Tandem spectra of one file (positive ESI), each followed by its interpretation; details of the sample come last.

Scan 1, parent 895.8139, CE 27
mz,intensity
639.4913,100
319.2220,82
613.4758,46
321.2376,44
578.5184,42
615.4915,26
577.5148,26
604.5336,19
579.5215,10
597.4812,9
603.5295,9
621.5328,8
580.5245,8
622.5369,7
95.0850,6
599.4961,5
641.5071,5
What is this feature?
Ion formula probably C54H107N2O7+. This ion alone may not settle the call. The spectrum may be mixed. tR 14.0 min.
Peaks:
  95.0850: C7H11+
  597.4812: C34H65N2O6+
  599.4961: C34H67N2O6+
  603.5295: C34H71N2O6+
  613.4758: C34H65N2O7+
  615.4915: C34H67N2O7+
  621.5328: C34H73N2O7+
  622.5369: C38H72NO5+
  641.5071: C36H69N2O7+

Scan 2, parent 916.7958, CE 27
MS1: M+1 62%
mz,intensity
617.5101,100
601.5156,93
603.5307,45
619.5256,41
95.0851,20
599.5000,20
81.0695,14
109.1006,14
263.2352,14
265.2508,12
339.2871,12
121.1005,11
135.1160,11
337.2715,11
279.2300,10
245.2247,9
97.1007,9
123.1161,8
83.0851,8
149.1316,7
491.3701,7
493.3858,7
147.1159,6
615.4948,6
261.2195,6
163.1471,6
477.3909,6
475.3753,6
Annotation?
Ion formula probably C57H106NO7+. tR 14.0 min.
Peaks:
  81.0695: C6H9+
  83.0851: C6H11+
  95.0851: C7H11+
  97.1007: C7H13+
  109.1006: C8H13+
  121.1005: C9H13+
  123.1161: C9H15+
  135.1160: C10H15+
  147.1159: C11H15+
  149.1316: C11H17+
  163.1471: C12H19+
  245.2247: C18H29+
  261.2195: C18H29O+
  263.2352: C18H31O+
  265.2508: C18H33O+
  279.2300: C18H31O2+
  337.2715: C21H37O3+
  339.2871: C21H39O3+
  475.3753: C30H51O4+
  477.3909: C30H53O4+
  491.3701: C30H51O5+
  493.3858: C30H53O5+
  599.5000: C39H67O4+
  601.5156: C39H69O4+
  603.5307: C39H71O4+
  615.4948: C39H67O5+
  617.5101: C39H69O5+
  619.5256: C39H71O5+

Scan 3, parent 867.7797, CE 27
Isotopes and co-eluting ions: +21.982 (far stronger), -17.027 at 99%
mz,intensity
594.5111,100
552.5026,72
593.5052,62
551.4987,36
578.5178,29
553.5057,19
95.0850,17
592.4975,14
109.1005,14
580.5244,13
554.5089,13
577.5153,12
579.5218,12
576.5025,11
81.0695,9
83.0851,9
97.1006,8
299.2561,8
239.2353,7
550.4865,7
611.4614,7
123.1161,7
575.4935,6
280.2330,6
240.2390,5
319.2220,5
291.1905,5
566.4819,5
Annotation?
Ion formula probably C52H103N2O7+. This ion alone may not settle the call. tR 14.0 min.

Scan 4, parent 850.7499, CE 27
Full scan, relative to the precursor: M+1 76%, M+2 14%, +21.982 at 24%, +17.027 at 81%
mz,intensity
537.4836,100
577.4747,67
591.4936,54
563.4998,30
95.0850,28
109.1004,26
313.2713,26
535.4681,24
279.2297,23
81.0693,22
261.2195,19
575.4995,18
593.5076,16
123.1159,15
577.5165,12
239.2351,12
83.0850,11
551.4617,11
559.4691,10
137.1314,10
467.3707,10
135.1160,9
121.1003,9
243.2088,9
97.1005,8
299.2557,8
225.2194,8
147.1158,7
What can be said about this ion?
Ion formula probably C52H100NO7+. tR 14.0 min.
Peaks:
  81.0693: C6H9+
  83.0850: C6H11+
  95.0850: C7H11+
  97.1005: C7H13+
  109.1004: C8H13+
  121.1003: C9H13+
  123.1159: C9H15+
  135.1160: C10H15+
  137.1314: C10H17+
  147.1158: C11H15+
  225.2194: C15H29O+
  239.2351: C16H31O+
  243.2088: C18H27+
  261.2195: C18H29O+
  279.2297: C18H31O2+
  299.2557: C18H35O3+
  313.2713: C19H37O3+
  467.3707: C28H51O5+
  535.4681: C34H63O4+
  537.4836: C34H65O4+
  551.4617: C34H63O5+
  563.4998: C36H67O4+
  575.4995: C37H67O4+
  577.4747: C36H65O5+
  577.5165: C37H69O4+
  591.4936: C37H67O5+
  593.5076: C37H69O5+

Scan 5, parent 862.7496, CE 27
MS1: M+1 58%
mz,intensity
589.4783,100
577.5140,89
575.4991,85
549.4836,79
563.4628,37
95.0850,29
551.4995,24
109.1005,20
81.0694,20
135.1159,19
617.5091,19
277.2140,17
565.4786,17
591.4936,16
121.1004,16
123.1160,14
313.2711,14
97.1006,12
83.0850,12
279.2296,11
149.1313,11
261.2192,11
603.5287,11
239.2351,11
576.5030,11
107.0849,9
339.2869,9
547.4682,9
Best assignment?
Ion formula probably C53H100NO7+. tR 14.0 min.
Peaks:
  81.0694: C6H9+
  83.0850: C6H11+
  95.0850: C7H11+
  97.1006: C7H13+
  107.0849: C8H11+
  109.1005: C8H13+
  121.1004: C9H13+
  123.1160: C9H15+
  135.1159: C10H15+
  149.1313: C11H17+
  239.2351: C16H31O+
  261.2192: C18H29O+
  277.2140: C18H29O2+
  279.2296: C18H31O2+
  313.2711: C19H37O3+
  339.2869: C21H39O3+
  547.4682: C35H63O4+
  549.4836: C35H65O4+
  551.4995: C35H67O4+
  563.4628: C35H63O5+
  565.4786: C35H65O5+
  575.4991: C37H67O4+
  577.5140: C37H69O4+
  589.4783: C37H65O5+
  591.4936: C37H67O5+
  603.5287: C39H71O4+
  617.5091: C39H69O5+

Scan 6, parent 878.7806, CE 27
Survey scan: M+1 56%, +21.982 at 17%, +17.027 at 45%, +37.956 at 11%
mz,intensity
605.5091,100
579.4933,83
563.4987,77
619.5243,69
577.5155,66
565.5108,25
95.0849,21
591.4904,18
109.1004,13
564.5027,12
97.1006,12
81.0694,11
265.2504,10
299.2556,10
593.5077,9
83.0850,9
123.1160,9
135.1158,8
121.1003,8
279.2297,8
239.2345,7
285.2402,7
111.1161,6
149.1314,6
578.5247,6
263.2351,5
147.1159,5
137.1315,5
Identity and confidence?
C54H104NO7+; most likely C54H100O7 as [M+NH4]+. No structure assigned. Likely class: Glycerolipids. A better scan would help confirm this. tR 14.0 min.
Peaks:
  81.0694: C6H9+
  83.0850: C6H11+
  95.0849: C7H11+
  97.1006: C7H13+
  109.1004: C8H13+
  111.1161: C8H15+
  121.1003: C9H13+
  123.1160: C9H15+
  135.1158: C10H15+
  137.1315: C10H17+
  147.1159: C11H15+
  149.1314: C11H17+
  239.2345: C16H31O+
  263.2351: C18H31O+
  265.2504: C18H33O+
  279.2297: C18H31O2+
  285.2402: C17H33O3+
  299.2556: C18H35O3+
  563.4987: C36H67O4+
  565.5108: C36H69O4+
  577.5155: C37H69O4+
  579.4933: C36H67O5+
  591.4904: C37H67O5+
  593.5077: C37H69O5+
  605.5091: C38H69O5+
  619.5243: C39H71O5+

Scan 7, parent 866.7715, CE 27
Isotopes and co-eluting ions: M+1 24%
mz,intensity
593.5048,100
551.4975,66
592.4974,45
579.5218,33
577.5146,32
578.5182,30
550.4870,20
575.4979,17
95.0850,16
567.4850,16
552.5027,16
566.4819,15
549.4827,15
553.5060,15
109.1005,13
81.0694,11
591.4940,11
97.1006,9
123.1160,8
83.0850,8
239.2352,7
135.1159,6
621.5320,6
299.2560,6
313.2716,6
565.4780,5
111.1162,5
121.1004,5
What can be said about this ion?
Ion formula probably C53H102NO7+. Likely class: Glycerolipids. The selected precursor is its M+2 isotope peak. tR 14.0 min.

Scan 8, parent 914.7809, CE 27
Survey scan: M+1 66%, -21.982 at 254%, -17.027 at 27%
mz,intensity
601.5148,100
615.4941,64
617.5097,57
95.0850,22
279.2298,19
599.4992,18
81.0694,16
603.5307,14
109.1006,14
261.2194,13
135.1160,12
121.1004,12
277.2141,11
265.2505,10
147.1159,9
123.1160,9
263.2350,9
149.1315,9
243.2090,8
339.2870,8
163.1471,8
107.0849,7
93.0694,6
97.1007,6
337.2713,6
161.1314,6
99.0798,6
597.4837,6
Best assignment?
Ion formula probably C57H104NO7+. tR 14.0 min.
Peaks:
  81.0694: C6H9+
  93.0694: C7H9+
  95.0850: C7H11+
  97.1007: C7H13+
  99.0798: C6H11O+
  107.0849: C8H11+
  109.1006: C8H13+
  121.1004: C9H13+
  123.1160: C9H15+
  135.1160: C10H15+
  147.1159: C11H15+
  149.1315: C11H17+
  161.1314: C12H17+
  163.1471: C12H19+
  243.2090: C18H27+
  261.2194: C18H29O+
  263.2350: C18H31O+
  265.2505: C18H33O+
  277.2141: C18H29O2+
  279.2298: C18H31O2+
  337.2713: C21H37O3+
  339.2870: C21H39O3+
  597.4837: C39H65O4+
  599.4992: C39H67O4+
  601.5148: C39H69O4+
  603.5307: C39H71O4+
  615.4941: C39H67O5+
  617.5097: C39H69O5+

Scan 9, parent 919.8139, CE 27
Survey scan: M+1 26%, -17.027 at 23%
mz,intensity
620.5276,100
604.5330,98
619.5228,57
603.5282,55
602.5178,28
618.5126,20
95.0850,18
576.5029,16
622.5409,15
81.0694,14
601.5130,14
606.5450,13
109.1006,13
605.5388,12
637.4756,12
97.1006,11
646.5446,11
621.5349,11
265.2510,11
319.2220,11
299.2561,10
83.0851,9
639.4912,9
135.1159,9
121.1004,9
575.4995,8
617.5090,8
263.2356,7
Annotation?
Small ions: 135.1159 C10H15+, 121.1004 C9H13+, 109.1006 C8H13+, 97.1006 C7H13+, 95.0850 C7H11+, 83.0851 C6H11+, 81.0694 C6H9+. No confident formula. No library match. tR 14.0 min.

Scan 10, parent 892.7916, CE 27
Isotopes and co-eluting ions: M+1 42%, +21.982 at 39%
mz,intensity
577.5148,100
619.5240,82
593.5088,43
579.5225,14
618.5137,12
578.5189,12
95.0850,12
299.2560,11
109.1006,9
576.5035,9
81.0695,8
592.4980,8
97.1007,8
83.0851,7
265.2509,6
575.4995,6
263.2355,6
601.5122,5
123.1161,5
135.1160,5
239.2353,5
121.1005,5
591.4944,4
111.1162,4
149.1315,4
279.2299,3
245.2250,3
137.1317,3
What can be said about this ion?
Ion formula probably C55H104NO7+. tR 14.0 min.

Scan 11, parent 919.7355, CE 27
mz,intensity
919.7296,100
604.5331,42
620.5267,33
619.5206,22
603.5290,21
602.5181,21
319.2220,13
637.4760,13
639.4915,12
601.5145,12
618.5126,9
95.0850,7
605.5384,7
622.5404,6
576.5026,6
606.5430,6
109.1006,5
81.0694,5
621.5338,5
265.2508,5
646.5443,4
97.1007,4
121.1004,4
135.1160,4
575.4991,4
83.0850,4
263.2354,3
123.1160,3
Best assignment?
Ion formula probably C57H100NaO7+. The spectrum may be mixed. tR 13.9 min.
Peaks:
  81.0694: C6H9+
  83.0850: C6H11+
  95.0850: C7H11+
  97.1007: C7H13+
  109.1006: C8H13+
  121.1004: C9H13+
  123.1160: C9H15+
  135.1160: C10H15+
  263.2354: C18H31O+
  319.2220: C18H32NaO3+
  621.5338: C37H74NaO5+
  919.7296: C57H100NaO7+ (precursor)

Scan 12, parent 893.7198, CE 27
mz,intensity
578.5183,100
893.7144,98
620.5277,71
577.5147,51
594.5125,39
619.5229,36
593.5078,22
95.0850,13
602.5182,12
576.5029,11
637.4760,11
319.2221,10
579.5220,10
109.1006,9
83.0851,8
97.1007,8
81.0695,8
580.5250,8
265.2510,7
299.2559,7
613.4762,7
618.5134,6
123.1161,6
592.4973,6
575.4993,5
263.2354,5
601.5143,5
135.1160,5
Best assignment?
Ion formula probably C55H98NaO7+. The spectrum may be mixed. tR 13.9 min.
Peaks:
  81.0695: C6H9+
  83.0851: C6H11+
  95.0850: C7H11+
  97.1007: C7H13+
  109.1006: C8H13+
  123.1161: C9H15+
  135.1160: C10H15+
  263.2354: C18H31O+
  265.2510: C18H33O+
  299.2559: C18H35O3+
  637.4760: C39H66NaO5+
  893.7144: C55H98NaO7+ (precursor)

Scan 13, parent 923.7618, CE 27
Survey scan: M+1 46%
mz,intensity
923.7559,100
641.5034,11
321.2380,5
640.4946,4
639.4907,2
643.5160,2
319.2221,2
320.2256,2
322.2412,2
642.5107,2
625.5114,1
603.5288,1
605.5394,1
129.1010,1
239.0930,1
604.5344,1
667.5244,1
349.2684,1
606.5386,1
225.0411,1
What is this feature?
C57H104NaO7+; most likely C57H104O7 as [M+Na]+. No structure assigned. Likely class: Glycerolipids. A better scan would help confirm this. tR 13.9 min.
Peaks:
  349.2684: C20H38NaO3+
  605.5394: C37H74NaO4+
  639.4907: C39H68NaO5+
  641.5034: C39H70NaO5+
  667.5244: C41H72NaO5+
  923.7559: C57H104NaO7+ (precursor)

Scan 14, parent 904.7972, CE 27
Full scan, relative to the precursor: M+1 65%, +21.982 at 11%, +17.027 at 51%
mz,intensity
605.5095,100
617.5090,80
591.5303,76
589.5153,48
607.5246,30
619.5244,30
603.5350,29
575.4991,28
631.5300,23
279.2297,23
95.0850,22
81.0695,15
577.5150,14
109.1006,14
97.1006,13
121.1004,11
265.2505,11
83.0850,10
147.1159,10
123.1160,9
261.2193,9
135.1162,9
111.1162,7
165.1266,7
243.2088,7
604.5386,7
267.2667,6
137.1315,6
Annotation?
C56H106NO7+; most likely C56H102O7 as [M+NH4]+. No structure assigned. Likely class: Glycerolipids. A better scan would help confirm this. tR 14.0 min.
Peaks:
  81.0695: C6H9+
  83.0850: C6H11+
  95.0850: C7H11+
  97.1006: C7H13+
  109.1006: C8H13+
  111.1162: C8H15+
  121.1004: C9H13+
  123.1160: C9H15+
  135.1162: C10H15+
  137.1315: C10H17+
  147.1159: C11H15+
  165.1266: C11H17O+
  243.2088: C18H27+
  261.2193: C18H29O+
  265.2505: C18H33O+
  267.2667: C18H35O+
  279.2297: C18H31O2+
  575.4991: C37H67O4+
  577.5150: C37H69O4+
  589.5153: C38H69O4+
  591.5303: C38H71O4+
  603.5350: C39H71O4+
  605.5095: C38H69O5+
  607.5246: C38H71O5+
  617.5090: C39H69O5+
  619.5244: C39H71O5+
  631.5300: C40H71O5+

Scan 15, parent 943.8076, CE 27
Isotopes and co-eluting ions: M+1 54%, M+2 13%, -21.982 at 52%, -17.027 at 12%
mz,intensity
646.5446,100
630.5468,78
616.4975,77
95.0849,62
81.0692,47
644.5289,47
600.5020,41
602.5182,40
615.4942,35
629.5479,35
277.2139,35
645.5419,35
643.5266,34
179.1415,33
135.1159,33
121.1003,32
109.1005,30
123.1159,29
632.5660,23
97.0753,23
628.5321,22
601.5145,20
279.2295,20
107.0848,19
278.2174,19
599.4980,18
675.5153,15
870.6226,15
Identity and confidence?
Small ions: 135.1159 C10H15+, 123.1159 C9H15+, 121.1003 C9H13+, 109.1005 C8H13+, 107.0848 C8H11+, 97.0753 C5H9N2+, 95.0849 C7H11+, 81.0692 C6H9+. No confident formula. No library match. tR 14.0 min.

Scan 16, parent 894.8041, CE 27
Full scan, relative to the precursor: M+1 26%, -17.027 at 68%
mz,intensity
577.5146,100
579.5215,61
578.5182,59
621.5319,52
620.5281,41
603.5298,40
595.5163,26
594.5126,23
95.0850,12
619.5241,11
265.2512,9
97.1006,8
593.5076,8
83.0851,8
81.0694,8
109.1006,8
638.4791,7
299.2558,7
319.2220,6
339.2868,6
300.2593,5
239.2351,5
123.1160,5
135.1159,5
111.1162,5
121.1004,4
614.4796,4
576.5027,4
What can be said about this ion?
Ion formula probably C55H106NO7+. The selected precursor is its M+2 isotope peak. tR 14.0 min.

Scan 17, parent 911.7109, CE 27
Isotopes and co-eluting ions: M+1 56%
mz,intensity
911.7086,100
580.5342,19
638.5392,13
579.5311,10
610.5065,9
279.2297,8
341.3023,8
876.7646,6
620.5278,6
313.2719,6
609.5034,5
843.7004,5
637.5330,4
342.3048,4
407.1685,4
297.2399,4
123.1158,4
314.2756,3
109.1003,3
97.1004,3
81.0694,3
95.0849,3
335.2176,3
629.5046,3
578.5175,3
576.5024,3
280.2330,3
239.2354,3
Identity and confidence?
Ion formula probably C55H100KO7+. tR 14.0 min.
Peaks:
  81.0694: C6H9+
  95.0849: C7H11+
  97.1004: C7H13+
  109.1003: C8H13+
  123.1158: C9H15+
  239.2354: C16H31O+
  279.2297: C18H31O2+
  297.2399: C18H33O3+
  313.2719: C19H37O3+
  335.2176: C20H31O4+
  341.3023: C21H41O3+
  579.5311: C37H71O4+
  609.5034: C37H69O6+
  629.5046: C40H69O5+
  911.7086: C55H100KO7+ (precursor)

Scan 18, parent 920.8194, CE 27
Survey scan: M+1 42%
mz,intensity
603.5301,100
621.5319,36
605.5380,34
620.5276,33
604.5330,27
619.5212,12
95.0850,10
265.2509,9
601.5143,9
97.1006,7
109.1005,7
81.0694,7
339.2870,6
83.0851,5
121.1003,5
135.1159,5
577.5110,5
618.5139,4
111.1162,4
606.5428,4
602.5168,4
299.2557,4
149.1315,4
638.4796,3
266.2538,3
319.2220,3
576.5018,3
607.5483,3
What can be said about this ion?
Ion formula probably C57H108NO7+. The selected precursor is its M+2 isotope peak. tR 14.0 min.

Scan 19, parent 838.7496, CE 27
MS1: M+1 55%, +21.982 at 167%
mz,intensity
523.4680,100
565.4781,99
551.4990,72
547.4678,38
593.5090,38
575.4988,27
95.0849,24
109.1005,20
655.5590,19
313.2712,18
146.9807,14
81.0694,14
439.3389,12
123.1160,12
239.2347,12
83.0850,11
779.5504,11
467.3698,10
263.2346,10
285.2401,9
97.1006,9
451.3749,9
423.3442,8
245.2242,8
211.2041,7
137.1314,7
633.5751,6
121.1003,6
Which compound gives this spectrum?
Ion formula probably C51H100NO7+. tR 14.0 min.
Peaks:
  81.0694: C6H9+
  83.0850: C6H11+
  95.0849: C7H11+
  97.1006: C7H13+
  109.1005: C8H13+
  121.1003: C9H13+
  123.1160: C9H15+
  137.1314: C10H17+
  211.2041: C14H27O+
  239.2347: C16H31O+
  245.2242: C18H29+
  263.2346: C18H31O+
  285.2401: C17H33O3+
  313.2712: C19H37O3+
  423.3442: C26H47O4+
  439.3389: C26H47O5+
  451.3749: C28H51O4+
  467.3698: C28H51O5+
  523.4680: C33H63O4+
  551.4990: C35H67O4+
  565.4781: C35H65O5+
  593.5090: C37H69O5+
  633.5751: C41H77O4+

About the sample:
Species: Helicoverpa armigera
Instrument: Thermo Fusion Tribrid Orbitrap
Sample: treatment: artificial diet (control); method: positive mode; time: late response (48 h); material: whole larvae; medium: artificial diet; chromatography: Reversed phase; ACQUITY UPLC HSS T3 (100 x 2.1mm,1.8um)
Data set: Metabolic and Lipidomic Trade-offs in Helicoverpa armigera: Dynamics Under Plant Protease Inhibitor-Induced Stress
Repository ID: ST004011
